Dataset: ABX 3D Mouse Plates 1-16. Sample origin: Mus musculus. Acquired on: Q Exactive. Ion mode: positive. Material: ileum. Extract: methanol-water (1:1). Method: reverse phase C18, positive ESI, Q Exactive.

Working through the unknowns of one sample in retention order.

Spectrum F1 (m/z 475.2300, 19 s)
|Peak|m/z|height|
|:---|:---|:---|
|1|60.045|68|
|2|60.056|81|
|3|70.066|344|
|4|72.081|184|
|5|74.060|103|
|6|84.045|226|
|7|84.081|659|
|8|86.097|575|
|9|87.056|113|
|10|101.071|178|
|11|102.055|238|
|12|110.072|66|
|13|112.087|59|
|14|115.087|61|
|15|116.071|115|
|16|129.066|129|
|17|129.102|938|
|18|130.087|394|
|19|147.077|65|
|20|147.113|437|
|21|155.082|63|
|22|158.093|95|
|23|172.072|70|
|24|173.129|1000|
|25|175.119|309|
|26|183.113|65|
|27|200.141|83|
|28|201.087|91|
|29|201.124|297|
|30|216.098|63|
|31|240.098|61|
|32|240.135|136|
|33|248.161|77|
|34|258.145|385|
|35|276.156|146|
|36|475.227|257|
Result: Small ions: 173.129 C8H17N2O2+, 172.072 C6H10N3O3+, 158.093 C6H12N3O2+, 155.082 C7H11N2O2+, 147.113 C6H15N2O2+, 147.077 C5H11N2O3+, 130.087 C6H12NO2+, 129.102 C6H13N2O+, 129.066 C5H9N2O2+, 116.071 C5H10NO2+, 115.087 C5H11N2O+, 112.087 C5H10N3+, 110.072 C5H8N3+, 102.055 C4H8NO2+, 101.071 C4H9N2O+, 87.056 C3H7N2O+, 86.097 C5H12N+, 84.081 C5H10N+, 84.045 C4H6NO+, 74.060 C3H8NO+, 72.081 C4H10N+, 70.066 C4H8N+, 60.045 C2H6NO+. Formula candidates: C22H31N6O6+ 0.26. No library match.

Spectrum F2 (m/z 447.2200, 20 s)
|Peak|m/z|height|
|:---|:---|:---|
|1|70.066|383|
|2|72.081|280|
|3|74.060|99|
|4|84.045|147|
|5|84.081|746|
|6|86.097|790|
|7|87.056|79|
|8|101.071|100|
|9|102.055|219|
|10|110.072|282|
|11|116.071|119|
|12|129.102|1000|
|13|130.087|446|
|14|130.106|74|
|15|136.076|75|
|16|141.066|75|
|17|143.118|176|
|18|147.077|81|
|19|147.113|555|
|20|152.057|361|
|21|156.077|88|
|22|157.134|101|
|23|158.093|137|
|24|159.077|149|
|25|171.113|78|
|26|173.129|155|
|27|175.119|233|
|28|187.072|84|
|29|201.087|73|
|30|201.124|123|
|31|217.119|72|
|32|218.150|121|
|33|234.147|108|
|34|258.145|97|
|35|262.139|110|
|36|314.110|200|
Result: Small ions: 173.129 C8H17N2O2+, 171.113 C8H15N2O2+, 159.077 C6H11N2O3+, 158.093 C6H12N3O2+, 157.134 C8H17N2O+, 156.077 C6H10N3O2+, 147.113 C6H15N2O2+, 147.077 C5H11N2O3+, 143.118 C7H15N2O+, 141.066 C6H9N2O2+, 136.076 C8H10NO+, 130.087 C6H12NO2+, 129.102 C6H13N2O+, 116.071 C5H10NO2+, 110.072 C5H8N3+, 102.055 C4H8NO2+, 101.071 C4H9N2O+, 87.056 C3H7N2O+, 86.097 C5H12N+, 84.081 C5H10N+, 84.045 C4H6NO+, 74.060 C3H8NO+, 72.081 C4H10N+, 70.066 C4H8N+. Formula candidates: C17H31N6O8+ 0.35. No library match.

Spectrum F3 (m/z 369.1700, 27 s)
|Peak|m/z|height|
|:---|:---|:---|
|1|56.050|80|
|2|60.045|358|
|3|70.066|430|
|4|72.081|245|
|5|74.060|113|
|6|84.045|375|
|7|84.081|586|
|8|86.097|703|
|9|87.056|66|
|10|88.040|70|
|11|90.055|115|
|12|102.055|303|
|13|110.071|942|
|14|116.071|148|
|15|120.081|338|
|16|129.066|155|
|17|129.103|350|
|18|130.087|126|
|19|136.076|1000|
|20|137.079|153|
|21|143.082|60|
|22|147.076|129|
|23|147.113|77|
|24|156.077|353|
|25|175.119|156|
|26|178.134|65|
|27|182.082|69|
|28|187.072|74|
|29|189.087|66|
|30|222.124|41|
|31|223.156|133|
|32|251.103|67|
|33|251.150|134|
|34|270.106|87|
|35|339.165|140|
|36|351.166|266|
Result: Small ions: 156.077 C6H10N3O2+, 147.113 C6H15N2O2+, 147.076 C5H11N2O3+, 143.082 C6H11N2O2+, 136.076 C8H10NO+, 130.087 C6H12NO2+, 129.103 C6H13N2O+, 129.066 C5H9N2O2+, 120.081 C8H10N+, 116.071 C5H10NO2+, 110.071 C5H8N3+, 102.055 C4H8NO2+, 90.055 C3H8NO2+, 88.040 C3H6NO2+, 87.056 C3H7N2O+, 86.097 C5H12N+, 84.081 C5H10N+, 84.045 C4H6NO+, 74.060 C3H8NO+, 72.081 C4H10N+, 70.066 C4H8N+, 60.045 C2H6NO+, 56.050 C3H6N+. Formula candidates: C15H25N6O3S+ 0.09. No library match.

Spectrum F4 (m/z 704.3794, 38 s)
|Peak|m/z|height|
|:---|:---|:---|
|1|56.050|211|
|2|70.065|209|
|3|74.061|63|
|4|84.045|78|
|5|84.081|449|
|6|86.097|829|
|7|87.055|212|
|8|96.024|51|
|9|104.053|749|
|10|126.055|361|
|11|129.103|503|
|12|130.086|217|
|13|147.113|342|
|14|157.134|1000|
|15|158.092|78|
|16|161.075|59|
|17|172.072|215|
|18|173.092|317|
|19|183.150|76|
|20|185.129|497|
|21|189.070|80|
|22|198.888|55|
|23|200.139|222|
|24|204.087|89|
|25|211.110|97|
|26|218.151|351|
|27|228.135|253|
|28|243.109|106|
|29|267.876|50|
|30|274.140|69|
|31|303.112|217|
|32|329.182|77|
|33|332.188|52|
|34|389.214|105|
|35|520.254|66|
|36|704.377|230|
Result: Small ions: 173.092 C7H13N2O3+, 158.092 C6H12N3O2+, 157.134 C8H17N2O+, 147.113 C6H15N2O2+, 130.086 C6H12NO2+, 129.103 C6H13N2O+, 126.055 C6H8NO2+, 87.055 C3H7N2O+, 86.097 C5H12N+, 84.081 C5H10N+, 84.045 C4H6NO+, 74.061 C3H8NO+, 70.065 C4H8N+, 56.050 C3H6N+. Formula: undetermined. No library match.

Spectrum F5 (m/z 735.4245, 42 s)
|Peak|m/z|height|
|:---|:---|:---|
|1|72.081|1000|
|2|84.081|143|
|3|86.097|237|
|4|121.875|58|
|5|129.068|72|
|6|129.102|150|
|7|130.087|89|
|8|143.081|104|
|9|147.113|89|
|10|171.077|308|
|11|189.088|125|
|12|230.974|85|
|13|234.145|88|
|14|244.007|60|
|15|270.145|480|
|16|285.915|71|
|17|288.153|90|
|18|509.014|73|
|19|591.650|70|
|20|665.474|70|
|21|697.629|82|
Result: Ion C31H59N8O12+, likely [M+H]+ of C31H58N8O12; structure open. Class: Polypeptides.
Possible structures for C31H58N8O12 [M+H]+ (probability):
0.11 CC(C)CC(NC(=O)C(NC(=O)C(NC(=O)C(N)CO)C(C)O)C(C)C)C(=O)NC(C(=O)NC(CO)C(=O)NC(CCCCN)C(=O)O)C(C)O (in silico)
0.89 none of these
Peaks:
m/z 72.081 C4H10N+
m/z 84.081 C5H10N+
m/z 86.097 C5H12N+
m/z 129.102 C6H13N2O+
m/z 130.087 C6H12NO2+
m/z 143.081 C6H11N2O2+
m/z 147.113 C6H15N2O2+
m/z 171.077 C7H11N2O3+
m/z 189.088 C7H13N2O4+
m/z 230.974 C2H3N2O11+
m/z 234.145 C9H20N3O4+
m/z 270.145 C12H20N3O4+

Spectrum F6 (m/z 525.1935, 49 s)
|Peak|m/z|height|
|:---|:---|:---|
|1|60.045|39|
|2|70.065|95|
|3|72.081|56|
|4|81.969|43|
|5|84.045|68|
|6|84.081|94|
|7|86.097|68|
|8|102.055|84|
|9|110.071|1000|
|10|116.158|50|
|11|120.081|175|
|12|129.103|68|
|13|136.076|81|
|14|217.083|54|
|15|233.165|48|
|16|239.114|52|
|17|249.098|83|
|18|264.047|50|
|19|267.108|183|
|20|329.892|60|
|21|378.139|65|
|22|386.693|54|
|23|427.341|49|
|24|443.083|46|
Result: Small ions: 136.076 C8H10NO+, 120.081 C8H10N+, 110.071 C5H8N3+, 102.055 C4H8NO2+, 86.097 C5H12N+, 84.081 C5H10N+, 84.045 C4H6NO+, 72.081 C4H10N+, 70.065 C4H8N+. Formula: undetermined. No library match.

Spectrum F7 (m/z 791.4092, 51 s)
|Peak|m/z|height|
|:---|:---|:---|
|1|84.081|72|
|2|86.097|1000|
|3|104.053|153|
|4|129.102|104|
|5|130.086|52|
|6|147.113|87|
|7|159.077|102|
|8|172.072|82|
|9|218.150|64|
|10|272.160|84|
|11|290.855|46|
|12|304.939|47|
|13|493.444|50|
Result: Small ions: 172.072 C6H10N3O3+, 147.113 C6H15N2O2+, 129.102 C6H13N2O+, 86.097 C5H12N+, 84.081 C5H10N+. Formula: undetermined. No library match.

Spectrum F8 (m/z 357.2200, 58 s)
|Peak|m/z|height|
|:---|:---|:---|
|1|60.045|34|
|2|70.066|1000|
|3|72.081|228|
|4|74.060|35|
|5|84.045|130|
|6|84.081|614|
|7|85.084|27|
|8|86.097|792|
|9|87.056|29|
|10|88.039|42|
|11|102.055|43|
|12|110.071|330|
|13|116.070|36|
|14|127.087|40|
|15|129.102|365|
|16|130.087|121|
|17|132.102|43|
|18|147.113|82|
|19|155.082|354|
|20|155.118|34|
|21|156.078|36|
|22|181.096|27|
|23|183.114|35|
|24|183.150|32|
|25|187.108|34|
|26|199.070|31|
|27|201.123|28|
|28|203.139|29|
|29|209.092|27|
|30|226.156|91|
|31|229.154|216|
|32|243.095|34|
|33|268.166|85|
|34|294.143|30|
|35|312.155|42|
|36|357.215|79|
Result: Small ions: 155.082 C7H11N2O2+, 147.113 C6H15N2O2+, 130.087 C6H12NO2+, 129.102 C6H13N2O+, 110.071 C5H8N3+, 86.097 C5H12N+, 84.081 C5H10N+, 84.045 C4H6NO+, 72.081 C4H10N+, 70.066 C4H8N+. Formula: undetermined. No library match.

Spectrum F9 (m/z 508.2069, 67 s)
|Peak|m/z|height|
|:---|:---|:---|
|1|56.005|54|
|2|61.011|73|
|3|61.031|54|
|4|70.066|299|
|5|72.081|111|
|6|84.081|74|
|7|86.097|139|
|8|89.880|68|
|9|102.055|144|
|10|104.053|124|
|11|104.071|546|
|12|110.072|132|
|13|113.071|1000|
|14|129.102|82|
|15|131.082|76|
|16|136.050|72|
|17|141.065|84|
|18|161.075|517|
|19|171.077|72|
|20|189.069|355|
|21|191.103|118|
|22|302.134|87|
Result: Small ions: 171.077 C7H11N2O3+, 131.082 C5H11N2O2+, 129.102 C6H13N2O+, 113.071 C5H9N2O+, 110.072 C5H8N3+, 104.071 C4H10NO2+, 102.055 C4H8NO2+, 86.097 C5H12N+, 84.081 C5H10N+, 72.081 C4H10N+, 70.066 C4H8N+. Formula: undetermined. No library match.

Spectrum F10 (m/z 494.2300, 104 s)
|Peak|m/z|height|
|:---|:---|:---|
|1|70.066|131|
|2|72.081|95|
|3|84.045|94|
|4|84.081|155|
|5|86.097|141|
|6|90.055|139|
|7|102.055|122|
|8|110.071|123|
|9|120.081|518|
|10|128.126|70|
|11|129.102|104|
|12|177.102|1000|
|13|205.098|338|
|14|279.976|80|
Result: Small ions: 129.102 C6H13N2O+, 120.081 C8H10N+, 110.071 C5H8N3+, 102.055 C4H8NO2+, 90.055 C3H8NO2+, 86.097 C5H12N+, 84.081 C5H10N+, 84.045 C4H6NO+, 72.081 C4H10N+, 70.066 C4H8N+. Formula: undetermined. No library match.

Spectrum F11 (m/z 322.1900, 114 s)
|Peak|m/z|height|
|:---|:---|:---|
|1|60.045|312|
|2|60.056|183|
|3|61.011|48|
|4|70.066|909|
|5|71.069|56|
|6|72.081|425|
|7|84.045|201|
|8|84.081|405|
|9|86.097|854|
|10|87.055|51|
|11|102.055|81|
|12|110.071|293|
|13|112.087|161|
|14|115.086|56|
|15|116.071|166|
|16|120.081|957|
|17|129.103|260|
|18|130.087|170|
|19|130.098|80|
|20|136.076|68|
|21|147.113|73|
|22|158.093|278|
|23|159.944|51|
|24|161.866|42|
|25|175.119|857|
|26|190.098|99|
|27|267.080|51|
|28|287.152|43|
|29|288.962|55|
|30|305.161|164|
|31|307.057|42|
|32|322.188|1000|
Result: Small ions: 158.093 C6H12N3O2+, 147.113 C6H15N2O2+, 136.076 C8H10NO+, 130.098 C5H12N3O+, 130.087 C6H12NO2+, 129.103 C6H13N2O+, 120.081 C8H10N+, 116.071 C5H10NO2+, 115.086 C5H11N2O+, 112.087 C5H10N3+, 110.071 C5H8N3+, 102.055 C4H8NO2+, 87.055 C3H7N2O+, 86.097 C5H12N+, 84.081 C5H10N+, 84.045 C4H6NO+, 72.081 C4H10N+, 70.066 C4H8N+, 60.045 C2H6NO+. Formula: undetermined. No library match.

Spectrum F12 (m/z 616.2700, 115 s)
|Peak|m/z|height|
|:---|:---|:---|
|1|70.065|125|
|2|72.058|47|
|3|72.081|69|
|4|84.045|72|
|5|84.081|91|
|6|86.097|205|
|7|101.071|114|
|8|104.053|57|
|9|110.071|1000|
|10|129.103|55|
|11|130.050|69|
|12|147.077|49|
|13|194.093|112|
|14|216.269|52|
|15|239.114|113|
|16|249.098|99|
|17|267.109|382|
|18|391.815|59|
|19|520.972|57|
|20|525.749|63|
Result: Small ions: 130.050 C5H8NO3+, 129.103 C6H13N2O+, 110.071 C5H8N3+, 101.071 C4H9N2O+, 86.097 C5H12N+, 84.081 C5H10N+, 84.045 C4H6NO+, 72.081 C4H10N+, 70.065 C4H8N+. Formula: undetermined. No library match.

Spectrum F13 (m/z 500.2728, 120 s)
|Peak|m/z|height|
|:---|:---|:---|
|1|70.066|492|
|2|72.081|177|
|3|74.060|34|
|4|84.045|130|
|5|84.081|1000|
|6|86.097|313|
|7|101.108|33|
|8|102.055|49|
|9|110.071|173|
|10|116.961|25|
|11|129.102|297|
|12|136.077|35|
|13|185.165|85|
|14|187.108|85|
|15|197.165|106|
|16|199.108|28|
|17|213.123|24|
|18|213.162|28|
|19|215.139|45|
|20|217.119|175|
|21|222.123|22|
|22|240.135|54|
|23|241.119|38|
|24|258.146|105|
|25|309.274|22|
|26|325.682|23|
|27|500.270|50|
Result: Tentative composition C22H38N5O8+. This spectrum alone may not be enough to confirm it.
Peaks:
m/z 70.066 C4H8N+
m/z 72.081 C4H10N+
m/z 84.045 C4H6NO+
m/z 84.081 C5H10N+
m/z 86.097 C5H12N+
m/z 102.055 C4H8NO2+
m/z 110.071 C5H8N3+
m/z 129.102 C6H13N2O+
m/z 185.165 C10H21N2O+
m/z 187.108 C8H15N2O3+
m/z 197.165 C11H21N2O+
m/z 215.139 C10H19N2O3+
m/z 217.119 C9H17N2O4+
m/z 240.135 C11H18N3O3+
m/z 258.146 C11H20N3O4+
m/z 500.270 C22H38N5O8+ precursor

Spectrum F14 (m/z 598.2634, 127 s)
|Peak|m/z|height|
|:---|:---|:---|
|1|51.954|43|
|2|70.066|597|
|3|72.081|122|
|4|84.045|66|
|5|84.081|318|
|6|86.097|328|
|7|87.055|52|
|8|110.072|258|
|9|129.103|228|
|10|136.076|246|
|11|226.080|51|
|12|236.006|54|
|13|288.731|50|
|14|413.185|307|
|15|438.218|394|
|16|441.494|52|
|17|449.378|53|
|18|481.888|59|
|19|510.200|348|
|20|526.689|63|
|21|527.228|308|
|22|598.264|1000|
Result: Small ions: 136.076 C8H10NO+, 129.103 C6H13N2O+, 110.072 C5H8N3+, 87.055 C3H7N2O+, 86.097 C5H12N+, 84.081 C5H10N+, 84.045 C4H6NO+, 72.081 C4H10N+, 70.066 C4H8N+. Formula: undetermined. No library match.

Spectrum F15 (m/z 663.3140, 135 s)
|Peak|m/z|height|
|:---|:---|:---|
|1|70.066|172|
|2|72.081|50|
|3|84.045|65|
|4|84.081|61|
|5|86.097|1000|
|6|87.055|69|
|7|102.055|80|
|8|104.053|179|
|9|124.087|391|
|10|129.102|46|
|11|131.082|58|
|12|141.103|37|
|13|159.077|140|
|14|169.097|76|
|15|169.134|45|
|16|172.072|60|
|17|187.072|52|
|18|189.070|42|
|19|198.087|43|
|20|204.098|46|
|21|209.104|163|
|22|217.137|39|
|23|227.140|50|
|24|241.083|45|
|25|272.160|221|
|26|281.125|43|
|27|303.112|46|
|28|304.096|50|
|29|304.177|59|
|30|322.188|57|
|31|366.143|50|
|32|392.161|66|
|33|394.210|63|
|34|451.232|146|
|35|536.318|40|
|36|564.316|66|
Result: Small ions: 169.097 C8H13N2O2+, 159.077 C6H11N2O3+, 131.082 C5H11N2O2+, 124.087 C6H10N3+, 102.055 C4H8NO2+, 87.055 C3H7N2O+, 86.097 C5H12N+, 84.081 C5H10N+, 84.045 C4H6NO+, 72.081 C4H10N+, 70.066 C4H8N+. Formula: undetermined. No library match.

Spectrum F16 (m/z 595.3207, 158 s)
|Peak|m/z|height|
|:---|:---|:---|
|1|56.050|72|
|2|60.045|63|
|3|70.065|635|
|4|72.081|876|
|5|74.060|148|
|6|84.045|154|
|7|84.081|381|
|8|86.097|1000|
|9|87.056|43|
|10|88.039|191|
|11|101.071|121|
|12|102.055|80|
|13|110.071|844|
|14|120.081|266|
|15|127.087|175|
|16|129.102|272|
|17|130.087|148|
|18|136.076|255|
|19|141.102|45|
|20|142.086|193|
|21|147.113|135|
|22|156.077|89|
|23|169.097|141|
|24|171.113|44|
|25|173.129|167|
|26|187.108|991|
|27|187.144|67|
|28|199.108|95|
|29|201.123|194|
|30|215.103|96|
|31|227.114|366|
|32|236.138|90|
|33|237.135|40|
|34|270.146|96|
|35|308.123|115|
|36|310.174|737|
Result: Small ions: 173.129 C8H17N2O2+, 169.097 C8H13N2O2+, 156.077 C6H10N3O2+, 147.113 C6H15N2O2+, 142.086 C7H12NO2+, 136.076 C8H10NO+, 130.087 C6H12NO2+, 129.102 C6H13N2O+, 127.087 C6H11N2O+, 120.081 C8H10N+, 110.071 C5H8N3+, 102.055 C4H8NO2+, 101.071 C4H9N2O+, 88.039 C3H6NO2+, 86.097 C5H12N+, 84.081 C5H10N+, 84.045 C4H6NO+, 74.060 C3H8NO+, 72.081 C4H10N+, 70.065 C4H8N+, 60.045 C2H6NO+, 56.050 C3H6N+. Formula: undetermined. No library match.
